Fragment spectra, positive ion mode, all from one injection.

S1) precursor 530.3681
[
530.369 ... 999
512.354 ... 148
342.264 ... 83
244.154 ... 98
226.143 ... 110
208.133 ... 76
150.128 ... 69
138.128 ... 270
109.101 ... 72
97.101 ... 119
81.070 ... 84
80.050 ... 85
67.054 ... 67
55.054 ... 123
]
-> Best ion formula, uncertain: C28H52NO8+. A better scan would help confirm this. Estimated probability 0.82. Elutes at 5.2 min.
Assigned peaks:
55.054 C4H7+
67.054 C5H7+
80.050 C5H6N+
81.070 C6H9+
97.101 C7H13+
109.101 C8H13+
138.128 C9H16N+
150.128 C10H16N+
208.133 C12H18NO2+
226.143 C12H20NO3+
244.154 C12H22NO4+
342.264 C19H36NO4+
530.369 C28H52NO8+ precursor

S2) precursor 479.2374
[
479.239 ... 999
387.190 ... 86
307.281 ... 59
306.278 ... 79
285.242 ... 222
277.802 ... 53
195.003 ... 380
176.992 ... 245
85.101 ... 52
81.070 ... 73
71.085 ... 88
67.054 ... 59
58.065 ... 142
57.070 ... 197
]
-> A weak lead: LPG 14:0, C20H41O9P, [M+Na]+. Estimated probability 0.73. Elutes at 8.1 min.
Assigned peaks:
57.070 C4H9+
67.054 C5H7+
71.085 C5H11+
81.070 C6H9+
85.101 C6H13+
176.992 C3H7NaO5P+
195.003 C3H9NaO6P+
285.242 C17H33O3+
387.190 C17H33NaO6P+ (loss of C3H8O3)
479.239 C20H41NaO9P+ precursor

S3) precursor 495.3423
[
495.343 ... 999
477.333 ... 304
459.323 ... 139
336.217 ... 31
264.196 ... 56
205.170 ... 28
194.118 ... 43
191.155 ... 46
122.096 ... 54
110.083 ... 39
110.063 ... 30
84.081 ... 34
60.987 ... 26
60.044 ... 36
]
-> Best ion formula, uncertain: C27H47N2O6+. A better scan would help confirm this. Estimated probability 0.83. Elutes at 5.1 min.
Assigned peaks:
60.044 C2H6NO+
84.081 C5H10N+
122.096 C8H12N+
191.155 C12H19N2+
194.118 C11H16NO2+
205.170 C13H21N2+
264.196 C16H26NO2+
336.217 C19H30NO4+
459.323 C27H43N2O4+ (loss of 2 H2O)
477.333 C27H45N2O5+ (loss of H2O)
495.343 C27H47N2O6+ precursor

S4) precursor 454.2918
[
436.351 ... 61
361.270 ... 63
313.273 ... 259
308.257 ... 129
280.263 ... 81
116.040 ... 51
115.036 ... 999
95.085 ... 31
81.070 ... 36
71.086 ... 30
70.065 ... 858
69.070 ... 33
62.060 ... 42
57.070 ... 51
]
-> Ion formula C21H45NO7P+; adduct and structure open. Class: Glycerophospholipids. A better scan would help confirm this. Estimated probability 0.97. Elutes at 7.7 min.
Assigned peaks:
57.070 C4H9+
62.060 C2H8NO+
70.065 C4H8N+
280.263 C18H34NO+
308.257 C19H34NO2+
313.273 C19H37O3+

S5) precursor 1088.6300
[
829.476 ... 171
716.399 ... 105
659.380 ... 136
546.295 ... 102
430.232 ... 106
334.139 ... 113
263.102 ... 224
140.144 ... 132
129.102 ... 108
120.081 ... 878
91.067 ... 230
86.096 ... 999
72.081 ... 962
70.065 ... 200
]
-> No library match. No formula scored well. Small ions: 140.144 C9H18N+, 129.102 C6H13N2O+, 120.081 C8H10N+, 86.096 C5H12N+, 72.081 C4H10N+, 70.065 C4H8N+. Possible markers: 120.081 (phenylalanine immonium), 86.096 (leucine or isoleucine immonium), 70.065 (proline immonium). Elutes at 5.2 min.

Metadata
Sample origin: Mus musculus
MS platform: Q Exactive
Genotype: wild type
Extract: 70% methanol
Material: feces
Project: BAAT knockout mouse metabolome
